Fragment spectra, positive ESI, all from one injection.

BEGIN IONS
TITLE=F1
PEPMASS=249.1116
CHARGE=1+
71.0495 5 C4H7O+
81.0701 5 C6H9+
95.0855 4 C7H11+
97.0648 34 C6H9O+
99.0441 5 C5H7O2+
107.0856 5 C8H11+
109.0649 5 C7H9O+
129.0700 7 C10H9+
131.0855 12 C10H11+
143.0855 4 C11H11+
143.1066 20
149.0961 6 C10H13O+
153.0908 4 C9H13O2+ (C5H4O2 lost)
159.0806 20 C11H11O+ (C3H6O3 lost)
161.0961 10 C11H13O+ (C3H4O3 lost)
167.1067 5 C10H15O2+ (C4H2O2 lost)
171.0794 5 C12H11O+ (C2H6O3 lost)
177.0905 4 C11H13O2+ (C3H4O2 lost)
187.0753 16 C12H11O2+ (C2H6O2 lost)
189.0907 11 C12H13O2+ (C2H4O2 lost)
189.1274 4
195.1012 6 C11H15O3+ (C3H2O lost)
204.0786 8 C12H12O3+•
209.0786 47
213.1117 9
231.0617 4
231.1016 7 C14H15O3+ (H2O lost)
249.1114 100 C14H17O4+ precursor
END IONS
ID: Tentative composition C14H17O4+. (p = 0.63). Observed at 112 s.

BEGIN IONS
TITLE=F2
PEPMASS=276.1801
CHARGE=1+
95.0492 13 C6H7O+
95.0856 14 C7H11+
97.0648 23 C6H9O+
99.0441 58 C5H7O2+
109.0649 16 C7H9O+
109.1013 16 C8H13+
111.0806 15 C7H11O+
123.0806 14 C8H11O+
127.0753 17 C7H11O2+
137.0961 25 C9H13O+
141.0908 16 C8H13O2+
154.1227 100 C9H16NO+
155.1068 20 C9H15O2+
163.1120 16 C11H15O+
172.1333 88 C9H18NO2+
177.1275 15 C12H17O+ (CH9NO4 lost)
181.0862 15 C10H13O3+ (C3H13NO2 lost)
181.1221 13 C11H17O2+ (C2H9NO3 lost)
197.1277 17
205.1224 45 C13H17O2+ (H9NO3 lost)
211.1330 14 C12H19O3+ (CH7NO2 lost)
215.1395 26
223.0989 17
223.1330 81 C13H19O3+ (2 H2O + NH3 lost)
241.1074 20
241.1434 96 C13H21O4+ (H2O + NH3 lost)
242.1469 15
259.1542 20 C13H23O5+ (NH3 lost)
END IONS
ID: Tentative composition C13H26NO5+. (p = 0.78). Observed at 114 s.

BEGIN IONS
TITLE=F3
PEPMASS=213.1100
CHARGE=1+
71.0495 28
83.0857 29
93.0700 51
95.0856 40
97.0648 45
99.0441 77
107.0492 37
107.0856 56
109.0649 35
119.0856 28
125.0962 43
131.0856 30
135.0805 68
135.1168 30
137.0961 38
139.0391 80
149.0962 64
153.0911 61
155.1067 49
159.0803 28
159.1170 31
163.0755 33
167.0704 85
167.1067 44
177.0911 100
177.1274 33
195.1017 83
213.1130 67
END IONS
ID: By mass alone: 83.0857 C6H11+. Observed at 115 s.

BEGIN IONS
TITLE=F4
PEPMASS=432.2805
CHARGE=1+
87.0442 5 C4H7O2+
89.0598 100 C4H9O2+ (piece *CCOCCO)
90.0631 4
133.0859 62 C6H13O3+ (piece *CCOCCOCCO)
134.0892 3
177.1122 17 C8H17O4+ (piece *CCOCCOCCOCCO)
221.1388 3
415.2538 13 C18H39O10+ (NH3 lost)
416.2573 3
END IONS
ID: [M+NH4]+ of C18H38O10, probably Nonaethylene glycol, OCCOCCOCCOCCOCCOCCOCCOCCOCCO. (p = 0.88). Observed at 115 s.
Ranked candidates for C18H38O10 [M+NH4]+: Nonaethylene glycol, OCCOCCOCCOCCOCCOCCOCCOCCOCCO, p=88%; other, p=12%

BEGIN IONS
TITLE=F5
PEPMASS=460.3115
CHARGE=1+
87.0443 7 C4H7O2+
89.0598 100 C4H9O2+
90.0631 5
103.0390 4
131.0702 2
133.0860 75 C6H13O3+
134.0894 5
177.1122 24 C8H17O4+
178.1158 2
221.1384 5 C10H21O5+
283.1759 3
327.2007 3
371.2267 3
415.2538 27 C18H39O10+ (C2H7N lost)
416.2577 6
447.3477 2
460.3117 10 C20H46NO10+ precursor
END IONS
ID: Tentatively PEG-10EO, CCOCCOCCOCCOCCOCCOCCOCCOCCOCCO (C20H42O10, [M+NH4]+). (p = 0.55). Observed at 115 s.
Ranked candidates for C20H42O10 [M+NH4]+: PEG-10EO, CCOCCOCCOCCOCCOCCOCCOCCOCCOCCO, p=55%; other, p=45%

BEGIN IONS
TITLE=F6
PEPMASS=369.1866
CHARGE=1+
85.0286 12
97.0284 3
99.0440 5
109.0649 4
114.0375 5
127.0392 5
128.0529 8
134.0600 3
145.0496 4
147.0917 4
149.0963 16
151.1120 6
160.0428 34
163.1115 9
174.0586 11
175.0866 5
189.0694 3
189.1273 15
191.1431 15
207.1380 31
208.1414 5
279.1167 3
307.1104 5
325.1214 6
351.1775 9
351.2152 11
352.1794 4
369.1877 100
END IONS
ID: Tentative formulas, best first: C18H29N2O4S+ (score 0.12, explains 90%). Precursor loses H2O to 351.1775. By mass alone: 85.0286 C4H5O2+. Observed at 114 s.

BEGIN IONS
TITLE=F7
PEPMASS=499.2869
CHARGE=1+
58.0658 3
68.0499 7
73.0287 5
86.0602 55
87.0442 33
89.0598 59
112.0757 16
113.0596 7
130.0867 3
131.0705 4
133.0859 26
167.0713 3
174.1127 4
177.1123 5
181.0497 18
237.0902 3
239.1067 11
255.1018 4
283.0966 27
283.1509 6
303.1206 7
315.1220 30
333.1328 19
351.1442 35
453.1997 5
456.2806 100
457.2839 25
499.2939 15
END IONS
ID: Precursor loses HNCO to 456.2806. By mass alone: 89.0598 C4H9O2+, 87.0442 C4H7O2+, 86.0602 C4H8NO+, 68.0499 C4H6N+. Observed at 114 s.

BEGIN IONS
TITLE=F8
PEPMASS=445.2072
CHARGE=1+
59.0496 5 C3H7O+
85.0285 5 C4H5O2+
87.0442 33 C4H7O2+
89.0598 90 C4H9O2+
95.0492 4
103.0390 100 C4H7O3+
103.0753 4
111.0441 9 C6H7O2+
121.0857 4
131.0704 10 C6H11O3+
133.0859 60 C6H13O3+
140.0681 4
147.0653 13 C6H11O4+
155.1067 4
163.0967 4
175.0753 6 C11H11O2+
175.0966 7 C8H15O4+
177.1121 13 C8H17O4+
191.0916 8 C8H15O5+
193.0859 13 C11H13O3+
199.1116 5 C14H15O+
207.1229 4 C9H19O5+
217.1227 5 C14H17O2+
235.1149 5
247.1327 14 C15H19O3+
265.1431 63 C15H21O4+
266.1467 10
429.2332 10
END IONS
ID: [M+H]+ of C21H32O10; a weak lead is dihydrophaseic acid 4-O-glucoside, CC(C=CC1(O)C2(C)COC1(C)CC(OC1OC(CO)C(O)C(O)C1O)C2)=CC(=O)O or something close to it. (p = 0.57). Observed at 114 s.
Ranked candidates for C21H32O10 [M+H]+: dihydrophaseic acid 4-O-glucoside, CC(C=CC1(O)C2(C)COC1(C)CC(OC1OC(CO)C(O)C(O)C1O)C2)=CC(=O)O, p=27%; other, p=73%

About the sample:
Sample origin: Homo sapiens
Mass spectrometer: Q Exactive
Study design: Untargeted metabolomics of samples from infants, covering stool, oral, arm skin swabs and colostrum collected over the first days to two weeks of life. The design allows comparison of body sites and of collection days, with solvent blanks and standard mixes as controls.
Time: day 6
Method: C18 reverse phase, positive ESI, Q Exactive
Extract: ethanol-water (9:1)
Material: oral cavity swab
